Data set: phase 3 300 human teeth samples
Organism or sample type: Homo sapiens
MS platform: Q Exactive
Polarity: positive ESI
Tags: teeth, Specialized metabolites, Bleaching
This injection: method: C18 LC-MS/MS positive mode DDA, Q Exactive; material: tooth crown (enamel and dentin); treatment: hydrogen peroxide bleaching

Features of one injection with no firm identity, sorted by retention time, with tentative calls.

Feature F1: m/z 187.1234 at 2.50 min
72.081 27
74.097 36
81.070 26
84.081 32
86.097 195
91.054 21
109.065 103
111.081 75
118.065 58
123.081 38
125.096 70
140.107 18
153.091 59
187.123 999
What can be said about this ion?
Tentative composition C12H15N2+.

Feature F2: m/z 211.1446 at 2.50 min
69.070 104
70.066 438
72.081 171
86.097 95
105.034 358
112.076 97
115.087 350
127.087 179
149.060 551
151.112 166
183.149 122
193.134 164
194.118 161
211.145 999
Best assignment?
Tentative composition C11H19N2O2+. Confidence 0.85.
Possible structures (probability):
0.09 3,4-Methylenedioxy-N-methylamphetamine (MDMA), CNC(C)Cc1ccc2c(c1)OCO2 as [M+NH4]+
0.05 Cyclo(proline-leucine), CC(C)CC1NC(=O)C2CCCN2C1=O as [M+H]+
0.86 none of these
Annotated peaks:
69.070 = C5H9+
70.066 = C4H8N+
72.081 = C4H10N+
86.097 = C5H12N+
105.034 = C7H5O+
112.076 = C6H10NO+ loss of C5H9NO
115.087 = C5H11N2O+ loss of C6H8O
127.087 = C6H11N2O+ loss of C5H8O
151.112 = C10H15O+ loss of CH4N2O
183.149 = C10H19N2O+ loss of CO
193.134 = C11H17N2O+ loss of H2O
194.118 = C11H16NO2+ loss of NH3
211.145 = precursor

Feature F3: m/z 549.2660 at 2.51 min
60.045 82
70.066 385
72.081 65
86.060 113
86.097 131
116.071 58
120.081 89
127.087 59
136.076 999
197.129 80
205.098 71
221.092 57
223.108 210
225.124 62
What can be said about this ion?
Formula candidates: C24H41N2O12+ 0.83. If C24H41N2O12+: assigned ions: 225.124 C11H17N2O3+, 223.108 C11H15N2O3+, 221.092 C11H13N2O3+, 205.098 C11H13N2O2+, 197.129 C10H17N2O2+, 136.076 C8H10NO+, 127.087 C6H11N2O+, 120.081 C8H10N+, 116.071 C5H10NO2+, 86.097 C5H12N+, 86.060 C4H8NO+, 72.081 C4H10N+, 70.066 C4H8N+, 60.045 C2H6NO+.

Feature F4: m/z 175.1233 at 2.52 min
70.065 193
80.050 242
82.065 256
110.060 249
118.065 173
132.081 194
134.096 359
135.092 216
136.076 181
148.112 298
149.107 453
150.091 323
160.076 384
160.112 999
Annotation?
Ion formula C11H15N2+; adduct and structure open. Confidence 0.91.
Annotated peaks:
70.065 = C4H8N+
80.050 = C5H6N+ loss of C6H9N
82.065 = C5H8N+ loss of C6H7N
118.065 = C8H8N+ loss of C3H7N
132.081 = C9H10N+ loss of C2H5N
134.096 = C9H12N+ loss of C2H3N
135.092 = C8H11N2+ loss of C3H4
148.112 = C10H14N+ loss of HCN
149.107 = C9H13N2+ loss of C2H2

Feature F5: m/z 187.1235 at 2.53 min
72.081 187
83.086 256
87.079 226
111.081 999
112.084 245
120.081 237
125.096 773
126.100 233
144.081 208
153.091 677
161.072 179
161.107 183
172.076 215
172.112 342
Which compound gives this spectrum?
By mass alone: 172.112 C12H14N+, 161.107 C10H13N2+, 144.081 C10H10N+, 120.081 C8H10N+, 83.086 C6H11+.

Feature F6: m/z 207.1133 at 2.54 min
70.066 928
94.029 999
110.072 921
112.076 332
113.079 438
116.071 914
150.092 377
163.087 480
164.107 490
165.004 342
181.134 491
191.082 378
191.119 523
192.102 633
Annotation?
Tentative composition C11H15N2O2+. Confidence 0.54.
Annotated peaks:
70.066 = C4H8N+
94.029 = C5H4NO+
112.076 = C6H10NO+ loss of C5H5NO
116.071 = C5H10NO2+ loss of C6H5N
150.092 = C9H12NO+ loss of C2H3NO
163.087 = C9H11N2O+ loss of C2H4O
164.107 = C10H14NO+ loss of HNCO
191.082 = C10H11N2O2+ loss of CH4

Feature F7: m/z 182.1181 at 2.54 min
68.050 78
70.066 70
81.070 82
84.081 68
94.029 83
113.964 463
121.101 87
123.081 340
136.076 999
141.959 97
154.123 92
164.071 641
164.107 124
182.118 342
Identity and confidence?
Likely formula C10H15NO2 ([M+H]+, ion C10H16NO2+). Confidence 0.84.
Annotated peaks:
68.050 = C4H6N+
70.066 = C4H8N+
81.070 = C6H9+
84.081 = C5H10N+ loss of C5H6O2
94.029 = C5H4NO+ loss of C5H12O
121.101 = C9H13+ loss of CH3NO2
123.081 = C8H11O+ loss of C2H5NO
136.076 = C8H10NO+ loss of C2H6O
154.123 = C9H16NO+ loss of CO
164.107 = C10H14NO+ loss of H2O
182.118 = precursor

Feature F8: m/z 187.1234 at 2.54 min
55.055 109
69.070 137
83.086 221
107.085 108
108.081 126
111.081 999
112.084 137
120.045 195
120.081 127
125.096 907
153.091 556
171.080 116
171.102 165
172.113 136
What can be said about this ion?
By mass alone: 172.113 C12H14N+, 120.081 C8H10N+, 108.081 C7H10N+, 107.085 C8H11+, 83.086 C6H11+, 69.070 C5H9+, 55.055 C4H7+.

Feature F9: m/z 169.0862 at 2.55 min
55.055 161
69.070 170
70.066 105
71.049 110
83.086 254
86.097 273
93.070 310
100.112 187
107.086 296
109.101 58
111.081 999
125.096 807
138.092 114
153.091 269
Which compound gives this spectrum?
Losses from the precursor: CO2 to 125.096, C3H2O3 to 83.086. By mass alone: 125.096 C8H13O+, 111.081 C7H11O+, 109.101 C8H13+, 107.086 C8H11+, 93.070 C7H9+, 83.086 C6H11+, 71.049 C4H7O+, 69.070 C5H9+, 55.055 C4H7+.

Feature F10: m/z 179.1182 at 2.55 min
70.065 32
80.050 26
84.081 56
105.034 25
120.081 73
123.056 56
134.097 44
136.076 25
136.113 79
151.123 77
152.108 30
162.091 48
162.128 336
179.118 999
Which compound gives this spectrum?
Ion formula C10H15N2O+; adduct and structure open. Confidence 0.98.
Annotated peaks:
70.065 = C4H8N+
80.050 = C5H6N+ loss of C5H9NO
84.081 = C5H10N+ loss of C5H5NO
105.034 = C7H5O+ loss of C3H10N2
120.081 = C8H10N+ loss of C2H5NO
123.056 = C6H7N2O+ loss of C4H8
134.097 = C9H12N+ loss of CH3NO
136.076 = C8H10NO+ loss of C2H5N
136.113 = C9H14N+ loss of HNCO
151.123 = C9H15N2+ loss of CO
152.108 = C9H14NO+ loss of HCN
162.091 = C10H12NO+ loss of NH3
179.118 = precursor

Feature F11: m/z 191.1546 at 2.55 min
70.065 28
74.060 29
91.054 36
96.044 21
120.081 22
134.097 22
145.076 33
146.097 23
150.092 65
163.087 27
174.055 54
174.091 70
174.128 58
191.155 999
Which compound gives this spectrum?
Tentative composition C12H19N2+. A better scan would help confirm this.

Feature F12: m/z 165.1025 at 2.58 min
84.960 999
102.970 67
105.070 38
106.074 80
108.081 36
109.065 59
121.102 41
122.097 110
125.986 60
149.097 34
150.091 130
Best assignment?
Ion formula C9H13N2O+; adduct and structure open. A better scan would help confirm this. Some main peaks are unassigned, so the spectrum may be mixed.

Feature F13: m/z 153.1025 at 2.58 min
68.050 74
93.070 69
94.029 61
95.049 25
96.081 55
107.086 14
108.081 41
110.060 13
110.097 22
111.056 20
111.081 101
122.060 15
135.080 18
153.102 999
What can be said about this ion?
Likely formula C8H12N2O ([M+H]+, ion C8H13N2O+). Confidence 0.73.
Annotated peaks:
68.050 = C4H6N+ loss of C4H7NO
93.070 = C7H9+ loss of CH4N2O
94.029 = C5H4NO+ loss of C3H9N
95.049 = C6H7O+ loss of C2H6N2
96.081 = C6H10N+ loss of C2H3NO
108.081 = C7H10N+ loss of CH3NO
110.060 = C6H8NO+ loss of C2H5N
110.097 = C7H12N+ loss of HNCO
111.056 = C5H7N2O+ loss of C3H6
111.081 = C7H11O+ loss of CH2N2
122.060 = C7H8NO+ loss of CH5N
153.102 = precursor

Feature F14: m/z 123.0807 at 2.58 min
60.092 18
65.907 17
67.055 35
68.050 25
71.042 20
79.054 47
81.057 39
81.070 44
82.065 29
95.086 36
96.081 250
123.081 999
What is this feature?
Likely formula C8H10O ([M+H]+, ion C8H11O+).

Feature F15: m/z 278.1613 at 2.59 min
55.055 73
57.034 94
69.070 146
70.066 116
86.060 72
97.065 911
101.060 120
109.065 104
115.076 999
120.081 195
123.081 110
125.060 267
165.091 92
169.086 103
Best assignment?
Tentative composition C12H24NO6+. A better scan would help confirm this. Confidence 0.63.
Annotated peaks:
55.055 = C4H7+
57.034 = C3H5O+
69.070 = C5H9+
97.065 = C6H9O+
101.060 = C5H9O2+
109.065 = C7H9O+
115.076 = C6H11O2+
123.081 = C8H11O+
125.060 = C7H9O2+
165.091 = C10H13O2+
169.086 = C9H13O3+

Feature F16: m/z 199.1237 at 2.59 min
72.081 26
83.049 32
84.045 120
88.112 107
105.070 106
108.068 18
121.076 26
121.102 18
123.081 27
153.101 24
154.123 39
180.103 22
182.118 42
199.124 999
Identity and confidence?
Tentative composition C13H15N2+. Another ion of the same compound would help confirm this.

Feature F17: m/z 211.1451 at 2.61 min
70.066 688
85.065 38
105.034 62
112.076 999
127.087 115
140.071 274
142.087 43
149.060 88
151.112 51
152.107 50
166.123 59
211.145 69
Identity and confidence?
Likely formula C11H18N2O2 ([M+H]+, ion C11H19N2O2+). Confidence 0.88.
Annotated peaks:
70.066 = C4H8N+
105.034 = C7H5O+
112.076 = C6H10NO+ loss of C5H9NO
127.087 = C6H11N2O+ loss of C5H8O
140.071 = C7H10NO2+ loss of C4H9N
142.087 = C7H12NO2+ loss of C4H7N
151.112 = C10H15O+ loss of CH4N2O
152.107 = C9H14NO+ loss of C2H5NO
166.123 = C10H16NO+ loss of CH3NO
211.145 = precursor

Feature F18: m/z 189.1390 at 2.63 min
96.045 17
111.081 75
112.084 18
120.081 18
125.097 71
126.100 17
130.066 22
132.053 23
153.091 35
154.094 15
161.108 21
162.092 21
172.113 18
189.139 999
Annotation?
Tentative composition C12H17N2+. A better scan would help confirm this.

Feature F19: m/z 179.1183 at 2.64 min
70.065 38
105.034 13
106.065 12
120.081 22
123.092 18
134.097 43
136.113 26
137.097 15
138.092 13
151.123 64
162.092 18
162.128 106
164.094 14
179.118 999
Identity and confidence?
Ion formula C10H15N2O+; adduct and structure open. Confidence 0.96.
Annotated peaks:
70.065 = C4H8N+
105.034 = C7H5O+ loss of C3H10N2
106.065 = C7H8N+ loss of C3H7NO
120.081 = C8H10N+ loss of C2H5NO
123.092 = C7H11N2+ loss of C3H4O
134.097 = C9H12N+ loss of CH3NO
136.113 = C9H14N+ loss of HNCO
137.097 = C9H13O+ loss of CH2N2
138.092 = C8H12NO+ loss of C2H3N
151.123 = C9H15N2+ loss of CO
162.092 = C10H12NO+ loss of NH3
164.094 = C9H12N2O+•
179.118 = precursor

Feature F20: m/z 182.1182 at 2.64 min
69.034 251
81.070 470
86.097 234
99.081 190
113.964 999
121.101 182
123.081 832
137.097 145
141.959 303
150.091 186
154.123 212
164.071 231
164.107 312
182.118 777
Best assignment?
Likely formula C10H15NO2 ([M+H]+, ion C10H16NO2+). Confidence 0.87.
Annotated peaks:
69.034 = C4H5O+
81.070 = C6H9+
86.097 = C5H12N+ loss of C5H4O2
99.081 = C6H11O+ loss of C4H5NO
121.101 = C9H13+ loss of CH3NO2
123.081 = C8H11O+ loss of C2H5NO
137.097 = C9H13O+ loss of CH3NO
150.091 = C9H12NO+ loss of CH4O
154.123 = C9H16NO+ loss of CO
164.107 = C10H14NO+ loss of H2O
182.118 = precursor

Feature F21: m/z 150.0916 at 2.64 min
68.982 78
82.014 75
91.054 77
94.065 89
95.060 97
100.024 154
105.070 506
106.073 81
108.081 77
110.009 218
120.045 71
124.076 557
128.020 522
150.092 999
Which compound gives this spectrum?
Tentative composition C9H12NO+. Confidence 0.80.
Annotated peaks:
91.054 = C7H7+ loss of C2H5NO
94.065 = C6H8N+ loss of C3H4O
105.070 = C8H9+ loss of CH3NO
108.081 = C7H10N+ loss of C2H2O
120.045 = C7H6NO+ loss of C2H6
124.076 = C7H10NO+ loss of C2H2
150.092 = precursor

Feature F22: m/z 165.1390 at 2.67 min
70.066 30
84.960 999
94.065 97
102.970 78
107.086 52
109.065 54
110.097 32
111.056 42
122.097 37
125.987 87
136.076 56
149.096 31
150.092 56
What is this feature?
Tentative composition C10H17N2+. A better scan would help confirm this. Some main peaks are unassigned, so the spectrum may be mixed.

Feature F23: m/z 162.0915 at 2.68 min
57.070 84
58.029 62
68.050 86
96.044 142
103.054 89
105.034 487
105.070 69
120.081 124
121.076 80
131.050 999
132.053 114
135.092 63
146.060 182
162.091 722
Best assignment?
Likely formula C10H11NO ([M+H]+, ion C10H12NO+). Confidence 0.85.
Annotated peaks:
57.070 = C4H9+
58.029 = C2H4NO+
68.050 = C4H6N+ loss of C6H6O
96.044 = C5H6NO+ loss of C5H6
103.054 = C8H7+ loss of C2H5NO
105.034 = C7H5O+ loss of C3H7N
105.070 = C8H9+ loss of C2H3NO
120.081 = C8H10N+ loss of C2H2O
131.050 = C9H7O+ loss of CH5N
146.060 = C9H8NO+ loss of CH4
162.091 = precursor

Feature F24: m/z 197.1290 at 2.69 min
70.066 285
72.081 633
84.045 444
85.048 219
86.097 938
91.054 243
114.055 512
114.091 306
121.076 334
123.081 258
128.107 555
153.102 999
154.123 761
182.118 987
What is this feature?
Tentative composition C10H17N2O2+. Confidence 0.75.
Annotated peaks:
70.066 = C4H8N+
72.081 = C4H10N+
84.045 = C4H6NO+
86.097 = C5H12N+
91.054 = C7H7+
114.055 = C5H8NO2+ loss of C5H9N
114.091 = C6H12NO+ loss of C4H5NO
121.076 = C7H9N2+ loss of C3H8O2
123.081 = C8H11O+ loss of C2H6N2O
128.107 = C7H14NO+ loss of C3H3NO
153.102 = C8H13N2O+ loss of C2H4O
154.123 = C9H16NO+ loss of HNCO

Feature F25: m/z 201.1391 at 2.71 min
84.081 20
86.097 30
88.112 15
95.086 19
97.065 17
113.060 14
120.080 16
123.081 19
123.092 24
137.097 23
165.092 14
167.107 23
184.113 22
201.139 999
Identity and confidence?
Ion formula C13H17N2+; adduct and structure open. A better scan would help confirm this.

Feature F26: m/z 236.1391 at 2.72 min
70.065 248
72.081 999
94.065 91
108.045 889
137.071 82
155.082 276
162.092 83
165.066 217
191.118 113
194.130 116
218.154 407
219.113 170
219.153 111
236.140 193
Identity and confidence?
Likely formula C12H17N3O2 ([M+H]+, ion C12H18N3O2+). Confidence 0.79.
Possible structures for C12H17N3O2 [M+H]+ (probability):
0.07 Cn1cccc1C(=O)NCC(=O)N1CCCC1 (in silico)
0.04 Inidascamine, NC(C(=O)N1CCCC1)C(O)c1ccncc1
0.89 none of these
Annotated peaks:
70.065 = C4H8N+
72.081 = C4H10N+
94.065 = C6H8N+
108.045 = C6H6NO+
137.071 = C7H9N2O+ loss of C5H9NO
155.082 = C7H11N2O2+ loss of C5H7N
162.092 = C10H12NO+ loss of C2H6N2O
165.066 = C8H9N2O2+ loss of C4H9N
191.118 = C11H15N2O+ loss of CH3NO
194.130 = C10H16N3O+ loss of C2H2O
219.113 = C12H15N2O2+ loss of NH3
236.140 = precursor

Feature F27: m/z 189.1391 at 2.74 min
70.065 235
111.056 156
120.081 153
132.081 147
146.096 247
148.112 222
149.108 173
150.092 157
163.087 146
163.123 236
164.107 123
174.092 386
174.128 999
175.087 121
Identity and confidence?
Tentative composition C12H17N2+.

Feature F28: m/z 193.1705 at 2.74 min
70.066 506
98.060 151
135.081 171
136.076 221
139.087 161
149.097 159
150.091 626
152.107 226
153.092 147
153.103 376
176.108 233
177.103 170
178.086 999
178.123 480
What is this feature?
Tentative composition C12H21N2+. A better scan would help confirm this. Some main peaks are unassigned, so the spectrum may be mixed.

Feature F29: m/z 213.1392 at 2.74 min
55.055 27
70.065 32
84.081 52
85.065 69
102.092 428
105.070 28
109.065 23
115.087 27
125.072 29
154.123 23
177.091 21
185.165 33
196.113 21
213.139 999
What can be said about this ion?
Ion formula C14H17N2+; adduct and structure open. A better scan would help confirm this.
